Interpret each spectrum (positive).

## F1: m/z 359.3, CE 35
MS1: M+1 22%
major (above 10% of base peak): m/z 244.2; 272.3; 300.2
Ion formula probably C21H35N4O+. A better scan would help confirm this. It comes off at 16.2 min.

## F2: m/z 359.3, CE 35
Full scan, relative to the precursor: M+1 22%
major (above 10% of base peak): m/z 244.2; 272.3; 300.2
Ion formula probably C21H35N4O+. A better scan would help confirm this. It comes off at 16.2 min.

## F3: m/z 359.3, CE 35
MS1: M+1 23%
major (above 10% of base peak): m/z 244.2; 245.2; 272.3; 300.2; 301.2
Ion formula probably C21H35N4O+. A better scan would help confirm this. It comes off at 16.0 min.

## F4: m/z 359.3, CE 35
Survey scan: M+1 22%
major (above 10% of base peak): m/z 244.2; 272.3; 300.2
Ion formula probably C21H35N4O+. A better scan would help confirm this. It comes off at 16.3 min.

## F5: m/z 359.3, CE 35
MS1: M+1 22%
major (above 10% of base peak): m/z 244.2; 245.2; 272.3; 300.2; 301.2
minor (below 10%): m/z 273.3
Ion formula probably C21H35N4O+. A better scan would help confirm this. Confidence 0.70. It comes off at 16.1 min.
Candidates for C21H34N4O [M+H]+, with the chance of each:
  CC(=NN)C1(O)CCC2C3CCC4=CC(=NN)CCC4(C)C3CCC21C: 0.30
  something else: 0.70

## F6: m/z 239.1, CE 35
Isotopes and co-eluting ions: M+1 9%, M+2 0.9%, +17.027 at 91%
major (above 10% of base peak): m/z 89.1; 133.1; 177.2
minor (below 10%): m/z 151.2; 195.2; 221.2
Ion formula C10H23O6+; adduct and structure open. A better scan would help confirm this. It comes off at 16.4 min.

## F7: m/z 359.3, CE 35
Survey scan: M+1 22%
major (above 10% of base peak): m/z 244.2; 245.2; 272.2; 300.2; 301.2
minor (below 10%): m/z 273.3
Ion formula probably C21H35N4O+. A better scan would help confirm this. Confidence 0.70. It comes off at 16.0 min.
Candidates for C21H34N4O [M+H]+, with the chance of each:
  CC(=NN)C1(O)CCC2C3CCC4=CC(=NN)CCC4(C)C3CCC21C: 0.30
  something else: 0.70

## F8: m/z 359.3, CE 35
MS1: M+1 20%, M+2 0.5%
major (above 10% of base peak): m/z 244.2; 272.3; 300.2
Ion formula probably C21H35N4O+. A better scan would help confirm this. It comes off at 16.3 min.

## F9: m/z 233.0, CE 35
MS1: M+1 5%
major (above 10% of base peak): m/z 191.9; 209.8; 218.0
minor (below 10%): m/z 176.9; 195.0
Reads as inorganic or metal-containing ion. A better scan would help confirm this. Confidence 0.78. It comes off at 16.5 min.

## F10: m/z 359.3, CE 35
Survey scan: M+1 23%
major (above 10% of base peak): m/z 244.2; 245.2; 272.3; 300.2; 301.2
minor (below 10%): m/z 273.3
Ion formula probably C21H35N4O+. A better scan would help confirm this. Confidence 0.70. It comes off at 16.1 min.
Candidates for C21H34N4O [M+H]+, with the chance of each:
  CC(=NN)C1(O)CCC2C3CCC4=CC(=NN)CCC4(C)C3CCC21C: 0.30
  something else: 0.70

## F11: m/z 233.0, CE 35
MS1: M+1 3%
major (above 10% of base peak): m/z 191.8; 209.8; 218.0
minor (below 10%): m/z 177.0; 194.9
Reads as inorganic or metal-containing ion. A better scan would help confirm this. Confidence 0.78. It comes off at 16.5 min.

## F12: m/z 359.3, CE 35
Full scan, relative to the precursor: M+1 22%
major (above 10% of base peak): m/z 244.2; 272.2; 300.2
Ion formula probably C21H35N4O+. A better scan would help confirm this. It comes off at 16.1 min.

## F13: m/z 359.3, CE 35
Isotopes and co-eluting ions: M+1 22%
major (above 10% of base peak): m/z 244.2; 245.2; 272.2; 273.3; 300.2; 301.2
Ion formula probably C21H35N4O+. A better scan would help confirm this. It comes off at 16.2 min.

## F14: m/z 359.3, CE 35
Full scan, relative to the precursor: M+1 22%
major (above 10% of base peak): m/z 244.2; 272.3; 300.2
Ion formula probably C21H35N4O+. A better scan would help confirm this. It comes off at 16.0 min.

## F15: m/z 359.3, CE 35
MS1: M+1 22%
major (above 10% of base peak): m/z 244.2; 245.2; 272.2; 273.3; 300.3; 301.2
Ion formula probably C21H35N4O+. A better scan would help confirm this. It comes off at 16.1 min.

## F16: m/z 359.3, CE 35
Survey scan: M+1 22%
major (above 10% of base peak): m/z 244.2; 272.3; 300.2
Ion formula probably C21H35N4O+. A better scan would help confirm this. It comes off at 16.2 min.

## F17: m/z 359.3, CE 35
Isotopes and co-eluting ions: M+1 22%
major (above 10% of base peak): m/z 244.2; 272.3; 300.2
Ion formula probably C21H35N4O+. A better scan would help confirm this. Confidence 0.70. It comes off at 16.1 min.
Candidates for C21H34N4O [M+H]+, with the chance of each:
  CC(=NN)C1(O)CCC2C3CCC4=CC(=NN)CCC4(C)C3CCC21C: 0.30
  something else: 0.70

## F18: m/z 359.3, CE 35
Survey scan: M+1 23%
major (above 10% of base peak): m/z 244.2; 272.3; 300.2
Ion formula probably C21H35N4O+. A better scan would help confirm this. It comes off at 16.1 min.

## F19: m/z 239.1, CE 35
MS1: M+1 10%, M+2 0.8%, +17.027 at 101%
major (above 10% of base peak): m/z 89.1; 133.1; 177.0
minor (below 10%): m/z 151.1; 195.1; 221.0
Ion formula C10H23O6+; adduct and structure open. A better scan would help confirm this. It comes off at 16.4 min.

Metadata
Listed for the study as a whole: Physcomitrium patens, blank sample
Mass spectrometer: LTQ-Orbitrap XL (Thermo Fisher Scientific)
This injection: tissue: gametophore; strain: Gransden; organism: Physcomitrium patens; treatment: 18O treatment
Data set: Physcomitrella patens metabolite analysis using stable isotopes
